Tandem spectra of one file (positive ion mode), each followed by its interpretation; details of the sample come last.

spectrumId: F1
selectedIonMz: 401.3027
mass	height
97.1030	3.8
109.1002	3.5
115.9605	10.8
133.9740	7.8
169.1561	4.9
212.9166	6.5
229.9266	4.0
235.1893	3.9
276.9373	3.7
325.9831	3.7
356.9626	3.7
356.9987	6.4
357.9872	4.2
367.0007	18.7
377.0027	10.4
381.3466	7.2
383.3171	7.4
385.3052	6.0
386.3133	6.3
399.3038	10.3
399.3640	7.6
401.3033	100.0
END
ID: Ion formula C24H42NaO3+; adduct and structure open. Another ion of the same compound would help confirm this. RT 7.4 min.

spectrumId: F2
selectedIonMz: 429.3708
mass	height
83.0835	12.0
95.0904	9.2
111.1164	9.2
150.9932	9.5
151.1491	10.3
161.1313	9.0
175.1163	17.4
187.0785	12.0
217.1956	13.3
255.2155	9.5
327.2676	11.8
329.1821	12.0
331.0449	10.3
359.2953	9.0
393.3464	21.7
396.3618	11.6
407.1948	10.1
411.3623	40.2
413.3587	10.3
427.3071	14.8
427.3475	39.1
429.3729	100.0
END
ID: Tentative composition C29H49O2+. A better scan would help confirm this. RT 7.4 min.

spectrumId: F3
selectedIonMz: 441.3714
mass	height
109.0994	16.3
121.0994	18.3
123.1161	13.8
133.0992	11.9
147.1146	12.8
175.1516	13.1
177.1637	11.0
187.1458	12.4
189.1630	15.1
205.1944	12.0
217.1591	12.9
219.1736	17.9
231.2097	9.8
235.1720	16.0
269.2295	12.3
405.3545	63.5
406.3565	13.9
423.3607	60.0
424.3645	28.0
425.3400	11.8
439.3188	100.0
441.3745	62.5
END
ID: Ion formula C30H49O2+; adduct and structure open. A better scan would help confirm this. RT 7.4 min.

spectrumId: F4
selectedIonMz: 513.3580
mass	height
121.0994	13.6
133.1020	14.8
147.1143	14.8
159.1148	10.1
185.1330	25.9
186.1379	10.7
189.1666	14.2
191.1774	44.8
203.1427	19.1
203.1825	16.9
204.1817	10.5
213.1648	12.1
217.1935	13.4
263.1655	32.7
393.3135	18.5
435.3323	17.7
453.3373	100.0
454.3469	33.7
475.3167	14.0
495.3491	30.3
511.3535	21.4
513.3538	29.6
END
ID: Ion formula C32H49O5+; adduct and structure open. RT 7.4 min.

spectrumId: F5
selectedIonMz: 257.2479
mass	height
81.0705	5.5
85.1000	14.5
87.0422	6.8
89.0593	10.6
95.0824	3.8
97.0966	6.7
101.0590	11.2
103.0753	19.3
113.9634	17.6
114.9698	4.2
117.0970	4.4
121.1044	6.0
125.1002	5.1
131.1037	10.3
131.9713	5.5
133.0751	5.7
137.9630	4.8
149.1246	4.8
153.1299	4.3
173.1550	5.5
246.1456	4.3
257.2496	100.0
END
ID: Small ions: 103.0753 C5H11O2+, 89.0593 C4H9O2+. Often a marker: 89.0593 (polyethylene glycol unit); isomers are possible. RT 7.4 min.

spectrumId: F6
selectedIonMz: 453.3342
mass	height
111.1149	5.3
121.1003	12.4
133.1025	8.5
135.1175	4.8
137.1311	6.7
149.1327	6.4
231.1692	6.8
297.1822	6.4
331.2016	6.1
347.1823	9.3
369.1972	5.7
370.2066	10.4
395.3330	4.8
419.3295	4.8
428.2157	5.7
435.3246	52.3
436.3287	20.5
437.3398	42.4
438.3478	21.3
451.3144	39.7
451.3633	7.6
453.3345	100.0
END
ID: Ion formula C30H45O3+; adduct and structure open. A better scan would help confirm this. RT 7.5 min.

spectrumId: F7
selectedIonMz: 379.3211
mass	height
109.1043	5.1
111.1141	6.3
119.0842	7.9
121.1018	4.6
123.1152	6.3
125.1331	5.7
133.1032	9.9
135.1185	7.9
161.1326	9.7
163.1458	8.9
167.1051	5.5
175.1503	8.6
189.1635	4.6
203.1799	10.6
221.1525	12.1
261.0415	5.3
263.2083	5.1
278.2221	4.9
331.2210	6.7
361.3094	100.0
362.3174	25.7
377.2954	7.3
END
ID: Ion C24H43O3+, likely [M+H]+ of C24H42O3; structure open. RT 7.4 min.
Annotated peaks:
- m/z 121.1018 C9H13+
- m/z 125.1331 C9H17+
- m/z 161.1326 C12H17+
- m/z 189.1635 C14H21+
- m/z 203.1799 C15H23+
- m/z 221.1525 C14H21O2+
- m/z 361.3094 C24H41O2+
- m/z 362.3174 C24H42O2+•

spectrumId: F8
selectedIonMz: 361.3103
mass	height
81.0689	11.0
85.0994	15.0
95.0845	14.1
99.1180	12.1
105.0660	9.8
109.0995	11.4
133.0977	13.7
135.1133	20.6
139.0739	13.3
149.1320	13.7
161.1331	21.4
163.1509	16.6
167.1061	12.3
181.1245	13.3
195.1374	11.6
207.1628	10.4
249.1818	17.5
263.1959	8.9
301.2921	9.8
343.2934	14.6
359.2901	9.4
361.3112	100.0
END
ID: Ion formula C24H41O2+; adduct and structure open. RT 7.4 min.
